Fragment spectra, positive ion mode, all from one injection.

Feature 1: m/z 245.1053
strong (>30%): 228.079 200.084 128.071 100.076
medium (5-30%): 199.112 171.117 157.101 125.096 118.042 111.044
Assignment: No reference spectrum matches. Tentative formulas, best first: C11H18ClN2O2+ (score 0.61, explains 68%). The first would be C11H17ClN2O2 as [M+H]+. Assuming C11H18ClN2O2+: peaks explained: 228.079 C11H15ClNO2+, 200.084 C10H15ClNO+, 128.071 C6H10NO2+, 125.096 C8H13O+, 118.042 C5H9ClN+, 111.044 C6H7O2+, 100.076 C5H10NO+. Precursor loses NH3 to 228.079, CH3NO to 200.084. RT 257 s.

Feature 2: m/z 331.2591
strong (>30%): 226.144 198.149 [C11H20NO2+] 74.097 [C4H12N+]
medium (5-30%): 258.171 [C13H24NO4+ loss of C4H11N] 225.128 170.154 [C10H20NO+] 98.097 [C6H12N+] 98.061 [C5H8NO+] 70.066 [C4H8N+] 57.071 [C4H9+]
Assignment: Ion formula probably C17H35N2O4+. RT 255 s.

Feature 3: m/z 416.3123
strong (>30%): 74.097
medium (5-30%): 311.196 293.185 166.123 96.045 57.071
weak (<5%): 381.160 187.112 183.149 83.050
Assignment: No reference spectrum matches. Tentative formulas, best first: C21H42N3O5+ (score 0.35, explains 51%). Small ions: 166.123 C10H16NO+, 96.045 C5H6NO+, 74.097 C4H12N+. RT 255 s.

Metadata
Source given for the study: environmental samples
Instrument: Q Exactive
Preparation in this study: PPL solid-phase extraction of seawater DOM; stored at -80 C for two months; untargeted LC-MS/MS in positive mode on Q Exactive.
Method: LC-MS/MS positive mode, Q Exactive
Setting: shipboard incubation experiment
Material: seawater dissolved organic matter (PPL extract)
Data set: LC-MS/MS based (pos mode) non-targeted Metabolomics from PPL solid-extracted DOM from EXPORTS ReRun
